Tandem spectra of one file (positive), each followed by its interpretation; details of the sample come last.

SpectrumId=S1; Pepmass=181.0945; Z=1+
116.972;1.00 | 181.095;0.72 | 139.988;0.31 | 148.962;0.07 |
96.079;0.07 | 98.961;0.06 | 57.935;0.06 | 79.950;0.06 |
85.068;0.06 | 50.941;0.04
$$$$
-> Best ion formula, uncertain: C7H14N2NaO2+. Much of the strong signal is not assigned to this ion. Observed at 9.2 min.

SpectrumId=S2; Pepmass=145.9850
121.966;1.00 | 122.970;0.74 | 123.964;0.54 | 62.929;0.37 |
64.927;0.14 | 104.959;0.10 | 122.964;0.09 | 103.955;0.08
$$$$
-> Reads as inorganic or metal-containing ion. Observed at 9.3 min.

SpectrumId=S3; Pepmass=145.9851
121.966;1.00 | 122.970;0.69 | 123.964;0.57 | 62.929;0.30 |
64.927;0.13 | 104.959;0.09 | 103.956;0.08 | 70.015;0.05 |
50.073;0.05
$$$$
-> Reads as inorganic or metal-containing ion. Observed at 10.0 min.

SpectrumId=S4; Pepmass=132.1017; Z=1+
73.029;1.00 "C3H5O2+" | 132.102;0.61 "precursor" | 62.929;0.40 | 121.966;0.38 |
60.081;0.30 "C3H10N+" | 90.977;0.14 | 97.009;0.09 | 88.005;0.07 |
96.919;0.07 | 67.029;0.06 | 50.927;0.05
$$$$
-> C6H14NO2+; most likely C6H14NO2 as [M]+. No structure assigned. Class: Organonitrogen compounds. Observed at 10.1 min.
Candidates, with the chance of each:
2-formyloxyethyl(trimethyl)azanium, C[N+](C)(C)CCOC=O as [M]+: 26%
Beta-alanine betaine, C[N+](C)(C)CCC(=O)[O-] as [M+H]+: 11%
other: 63%

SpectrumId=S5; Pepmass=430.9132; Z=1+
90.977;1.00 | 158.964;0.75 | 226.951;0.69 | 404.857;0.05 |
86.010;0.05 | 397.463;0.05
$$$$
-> Reads as salt cluster ion (C6H6O12Na7+). Observed at 10.3 min.

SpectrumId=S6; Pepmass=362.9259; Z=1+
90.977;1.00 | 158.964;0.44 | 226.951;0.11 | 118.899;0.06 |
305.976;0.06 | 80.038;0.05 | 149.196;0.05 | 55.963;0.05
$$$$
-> Reads as salt cluster ion (C5H5O10Na6+). Observed at 10.3 min.

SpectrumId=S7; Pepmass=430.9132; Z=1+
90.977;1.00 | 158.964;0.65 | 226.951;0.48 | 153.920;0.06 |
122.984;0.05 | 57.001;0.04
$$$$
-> Reads as salt cluster ion (C6H6O12Na7+). Observed at 10.7 min.

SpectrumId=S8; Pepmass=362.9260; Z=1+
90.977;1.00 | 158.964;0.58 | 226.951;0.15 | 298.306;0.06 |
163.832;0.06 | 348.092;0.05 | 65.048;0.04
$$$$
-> Reads as salt cluster ion (C5H5O10Na6+). Observed at 10.7 min.

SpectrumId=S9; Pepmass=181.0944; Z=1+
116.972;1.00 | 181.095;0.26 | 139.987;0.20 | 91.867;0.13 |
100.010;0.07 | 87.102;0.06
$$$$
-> Composition C7H14N2NaO2+; not identified further. A better scan would help confirm this. Much of the strong signal is not assigned to this ion. Observed at 10.7 min.

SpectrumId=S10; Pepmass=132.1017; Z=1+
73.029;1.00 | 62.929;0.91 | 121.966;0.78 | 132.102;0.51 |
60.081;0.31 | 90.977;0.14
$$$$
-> C6H14NO2+; most likely C6H14NO2 as [M]+. No structure assigned. Much of the strong signal is not assigned to this ion. Observed at 11.0 min.

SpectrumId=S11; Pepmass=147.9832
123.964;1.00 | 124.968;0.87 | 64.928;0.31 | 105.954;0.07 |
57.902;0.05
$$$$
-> Reads as inorganic or metal-containing ion. Observed at 11.2 min.

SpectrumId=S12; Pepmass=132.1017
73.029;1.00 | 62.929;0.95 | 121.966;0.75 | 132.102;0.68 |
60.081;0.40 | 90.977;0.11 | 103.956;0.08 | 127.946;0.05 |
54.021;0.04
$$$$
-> C6H14NO2+; most likely C6H14NO2 as [M]+. No structure assigned. Observed at 11.3 min.

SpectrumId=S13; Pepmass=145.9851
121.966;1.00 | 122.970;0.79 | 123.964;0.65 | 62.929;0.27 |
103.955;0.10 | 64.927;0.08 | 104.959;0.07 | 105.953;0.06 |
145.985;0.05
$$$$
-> Reads as inorganic or metal-containing ion. Observed at 11.3 min.

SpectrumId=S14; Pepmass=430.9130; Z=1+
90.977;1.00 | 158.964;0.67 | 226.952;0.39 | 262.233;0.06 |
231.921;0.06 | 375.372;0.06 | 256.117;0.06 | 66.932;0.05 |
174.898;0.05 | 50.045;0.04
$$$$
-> Reads as salt cluster ion (C6H6O12Na7+). Observed at 11.4 min.

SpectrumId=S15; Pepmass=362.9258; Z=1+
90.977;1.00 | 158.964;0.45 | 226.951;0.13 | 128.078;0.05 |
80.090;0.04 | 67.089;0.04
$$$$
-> Reads as salt cluster ion (C5H5O10Na6+). Observed at 11.4 min.

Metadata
Source given for the study: environmental samples
MS platform: Q Exactive
Method: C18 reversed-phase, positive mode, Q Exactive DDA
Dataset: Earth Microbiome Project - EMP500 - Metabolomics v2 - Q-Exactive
